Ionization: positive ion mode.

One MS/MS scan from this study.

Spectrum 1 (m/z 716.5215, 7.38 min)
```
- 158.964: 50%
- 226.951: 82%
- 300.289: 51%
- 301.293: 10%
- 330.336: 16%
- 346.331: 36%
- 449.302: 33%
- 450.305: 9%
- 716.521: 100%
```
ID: The ion is C39H75NO8P+. A better scan would help confirm this.
